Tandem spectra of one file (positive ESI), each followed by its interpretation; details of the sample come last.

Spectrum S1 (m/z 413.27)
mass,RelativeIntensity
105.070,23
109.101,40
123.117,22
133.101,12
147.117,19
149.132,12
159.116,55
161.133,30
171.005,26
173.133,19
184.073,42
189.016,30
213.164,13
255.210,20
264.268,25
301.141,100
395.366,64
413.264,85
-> Fragments with one fitting formula: 173.133 C13H17+, 161.133 C12H17+, 159.116 C12H15+, 149.132 C11H17+, 147.117 C11H15+, 133.101 C10H13+, 123.117 C9H15+, 109.101 C8H13+, 105.070 C8H9+. tR 7.9 min.

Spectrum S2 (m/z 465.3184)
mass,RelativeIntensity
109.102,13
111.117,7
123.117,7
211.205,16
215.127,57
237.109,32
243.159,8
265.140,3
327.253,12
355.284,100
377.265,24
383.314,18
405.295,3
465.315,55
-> Fragments with one fitting formula: 123.117 C9H15+, 111.117 C8H15+, 109.102 C8H13+. tR 7.9 min.

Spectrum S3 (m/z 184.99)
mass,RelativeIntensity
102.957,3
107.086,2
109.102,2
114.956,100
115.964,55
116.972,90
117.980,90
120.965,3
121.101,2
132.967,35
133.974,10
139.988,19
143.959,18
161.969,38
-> Likely inorganic or metal-containing ion. Confidence 0.80. tR 7.9 min.

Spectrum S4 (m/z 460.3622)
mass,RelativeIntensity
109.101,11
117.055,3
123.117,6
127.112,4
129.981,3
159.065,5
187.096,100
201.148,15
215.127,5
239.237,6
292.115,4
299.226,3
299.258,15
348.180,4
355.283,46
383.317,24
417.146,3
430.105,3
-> Fragments with one fitting formula: 123.117 C9H15+, 109.101 C8H13+. tR 8.0 min.

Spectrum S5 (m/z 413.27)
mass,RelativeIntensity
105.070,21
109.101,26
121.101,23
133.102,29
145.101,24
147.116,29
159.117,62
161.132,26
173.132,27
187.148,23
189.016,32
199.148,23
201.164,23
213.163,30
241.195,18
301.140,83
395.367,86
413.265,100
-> Fragments with one fitting formula: 173.132 C13H17+, 161.132 C12H17+, 159.117 C12H15+, 147.116 C11H15+, 145.101 C11H13+, 133.102 C10H13+, 121.101 C9H13+, 109.101 C8H13+, 105.070 C8H9+. tR 8.0 min.

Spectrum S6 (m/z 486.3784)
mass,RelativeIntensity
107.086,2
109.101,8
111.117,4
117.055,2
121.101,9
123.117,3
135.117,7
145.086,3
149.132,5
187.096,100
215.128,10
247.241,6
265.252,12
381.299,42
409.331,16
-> Fragments with one fitting formula: 135.117 C10H15+, 121.101 C9H13+, 109.101 C8H13+. tR 8.0 min.

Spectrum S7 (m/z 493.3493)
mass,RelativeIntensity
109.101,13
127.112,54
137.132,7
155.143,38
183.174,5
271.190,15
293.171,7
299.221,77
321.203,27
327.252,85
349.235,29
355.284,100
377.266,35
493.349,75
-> Fragments with one fitting formula: 155.143 C10H19O+, 137.132 C10H17+, 127.112 C8H15O+, 109.101 C8H13+. tR 8.1 min.

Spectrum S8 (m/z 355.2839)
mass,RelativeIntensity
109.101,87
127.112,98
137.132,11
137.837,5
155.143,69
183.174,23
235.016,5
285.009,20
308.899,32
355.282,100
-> Fragments with one fitting formula: 155.143 C10H19O+, 137.132 C10H17+, 127.112 C8H15O+, 109.101 C8H13+. tR 8.1 min.

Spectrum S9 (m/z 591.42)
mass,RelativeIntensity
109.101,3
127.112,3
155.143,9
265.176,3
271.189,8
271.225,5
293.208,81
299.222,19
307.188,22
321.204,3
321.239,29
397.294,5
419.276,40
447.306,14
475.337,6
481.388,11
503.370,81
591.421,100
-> Fragments with one fitting formula: 155.143 C10H19O+. tR 8.1 min.

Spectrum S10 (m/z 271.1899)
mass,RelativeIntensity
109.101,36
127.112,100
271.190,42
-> Fragments with one fitting formula: 127.112 C8H15O+, 109.101 C8H13+. tR 8.1 min.

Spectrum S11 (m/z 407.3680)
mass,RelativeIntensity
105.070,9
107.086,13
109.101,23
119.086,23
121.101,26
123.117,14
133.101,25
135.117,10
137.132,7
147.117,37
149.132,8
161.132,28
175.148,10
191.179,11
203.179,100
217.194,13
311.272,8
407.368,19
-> Fragments with one fitting formula: 161.132 C12H17+, 149.132 C11H17+, 147.117 C11H15+, 137.132 C10H17+, 135.117 C10H15+, 133.101 C10H13+, 123.117 C9H15+, 121.101 C9H13+, 119.086 C9H11+, 109.101 C8H13+, 107.086 C8H11+, 105.070 C8H9+. tR 8.1 min.

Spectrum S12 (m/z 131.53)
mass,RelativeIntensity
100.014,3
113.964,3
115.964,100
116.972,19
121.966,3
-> Likely inorganic or metal-containing ion. Confidence 0.80. tR 8.2 min.

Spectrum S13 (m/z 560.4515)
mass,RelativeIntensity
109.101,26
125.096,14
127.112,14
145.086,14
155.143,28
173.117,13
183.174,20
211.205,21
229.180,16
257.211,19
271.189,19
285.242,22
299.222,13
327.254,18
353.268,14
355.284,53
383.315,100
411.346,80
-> Fragments with one fitting formula: 173.117 C9H17O3+, 155.143 C10H19O+, 127.112 C8H15O+, 109.101 C8H13+. tR 8.2 min.

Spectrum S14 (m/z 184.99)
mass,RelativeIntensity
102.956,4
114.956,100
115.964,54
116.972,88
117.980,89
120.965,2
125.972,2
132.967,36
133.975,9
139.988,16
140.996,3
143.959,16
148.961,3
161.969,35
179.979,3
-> Likely inorganic or metal-containing ion. Confidence 0.80. tR 8.2 min.

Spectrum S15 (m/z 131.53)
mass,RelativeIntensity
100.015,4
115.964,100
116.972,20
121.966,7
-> Likely inorganic or metal-containing ion. Confidence 0.80. tR 8.3 min.

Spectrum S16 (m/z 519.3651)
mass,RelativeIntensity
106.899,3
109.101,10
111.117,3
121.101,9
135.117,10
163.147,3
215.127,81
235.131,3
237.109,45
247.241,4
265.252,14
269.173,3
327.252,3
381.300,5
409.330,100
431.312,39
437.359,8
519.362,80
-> Fragments with one fitting formula: 135.117 C10H15+, 121.101 C9H13+, 109.101 C8H13+. tR 8.3 min.

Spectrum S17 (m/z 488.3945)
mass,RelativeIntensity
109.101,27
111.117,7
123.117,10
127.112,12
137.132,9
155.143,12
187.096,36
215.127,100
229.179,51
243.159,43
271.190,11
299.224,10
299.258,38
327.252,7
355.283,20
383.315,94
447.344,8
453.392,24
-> Fragments with one fitting formula: 155.143 C10H19O+, 137.132 C10H17+, 127.112 C8H15O+, 123.117 C9H15+, 111.117 C8H15+, 109.101 C8H13+. tR 8.3 min.

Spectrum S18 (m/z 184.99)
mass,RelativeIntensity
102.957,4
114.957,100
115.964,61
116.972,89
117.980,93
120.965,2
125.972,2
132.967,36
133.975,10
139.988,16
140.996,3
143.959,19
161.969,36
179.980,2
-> Likely inorganic or metal-containing ion. Confidence 0.80. tR 8.3 min.

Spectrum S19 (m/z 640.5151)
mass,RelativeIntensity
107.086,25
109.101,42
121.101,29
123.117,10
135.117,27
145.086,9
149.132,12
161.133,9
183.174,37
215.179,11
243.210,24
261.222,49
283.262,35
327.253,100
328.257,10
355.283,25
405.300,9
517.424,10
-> Fragments with one fitting formula: 161.133 C12H17+, 149.132 C11H17+, 145.086 C7H13O3+, 135.117 C10H15+, 123.117 C9H15+, 121.101 C9H13+, 109.101 C8H13+, 107.086 C8H11+. tR 8.3 min.

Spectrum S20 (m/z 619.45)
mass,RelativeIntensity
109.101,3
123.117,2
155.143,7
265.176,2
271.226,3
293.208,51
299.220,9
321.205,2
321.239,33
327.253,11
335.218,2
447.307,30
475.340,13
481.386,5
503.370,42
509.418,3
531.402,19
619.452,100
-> Fragments with one fitting formula: 155.143 C10H19O+, 109.101 C8H13+. tR 8.3 min.

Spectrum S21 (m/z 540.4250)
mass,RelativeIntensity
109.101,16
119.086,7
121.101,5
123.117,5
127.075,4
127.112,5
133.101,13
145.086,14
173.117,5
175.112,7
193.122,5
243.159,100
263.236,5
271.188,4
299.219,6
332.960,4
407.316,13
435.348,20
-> Fragments with one fitting formula: 145.086 C7H13O3+, 133.101 C10H13+, 119.086 C9H11+, 109.101 C8H13+. tR 8.3 min.

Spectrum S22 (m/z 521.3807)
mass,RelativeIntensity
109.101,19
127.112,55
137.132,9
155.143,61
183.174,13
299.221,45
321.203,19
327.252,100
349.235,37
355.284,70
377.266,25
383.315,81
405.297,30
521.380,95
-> Fragments with one fitting formula: 155.143 C10H19O+, 137.132 C10H17+, 127.112 C8H15O+, 109.101 C8H13+. tR 8.4 min.

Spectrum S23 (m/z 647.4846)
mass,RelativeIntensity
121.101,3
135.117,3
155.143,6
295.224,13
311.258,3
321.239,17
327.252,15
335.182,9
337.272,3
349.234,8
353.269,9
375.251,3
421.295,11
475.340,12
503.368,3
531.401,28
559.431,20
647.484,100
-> Fragments with one fitting formula: 155.143 C10H19O+, 135.117 C10H15+, 121.101 C9H13+. tR 8.4 min.

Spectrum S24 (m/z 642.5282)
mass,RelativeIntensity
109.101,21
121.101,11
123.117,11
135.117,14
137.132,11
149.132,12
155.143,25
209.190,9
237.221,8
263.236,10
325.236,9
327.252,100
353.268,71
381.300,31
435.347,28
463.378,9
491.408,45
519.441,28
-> Fragments with one fitting formula: 155.143 C10H19O+, 149.132 C11H17+, 137.132 C10H17+, 135.117 C10H15+, 123.117 C9H15+, 121.101 C9H13+, 109.101 C8H13+. tR 8.4 min.

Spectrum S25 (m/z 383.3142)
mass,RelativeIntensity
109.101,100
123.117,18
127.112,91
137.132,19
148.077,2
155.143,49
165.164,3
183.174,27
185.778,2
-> Fragments with one fitting formula: 155.143 C10H19O+, 137.132 C10H17+, 127.112 C8H15O+, 123.117 C9H15+, 109.101 C8H13+. tR 8.4 min.

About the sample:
The study covers: Homo sapiens, Felis catus
Acquired on: qExactive
Study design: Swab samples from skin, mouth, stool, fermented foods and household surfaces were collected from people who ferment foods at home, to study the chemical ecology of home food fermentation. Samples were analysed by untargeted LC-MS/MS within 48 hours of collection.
Extract: 70% methanol swab extract
Method: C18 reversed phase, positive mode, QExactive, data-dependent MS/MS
Project: Fermentation Festival Samples GNPS
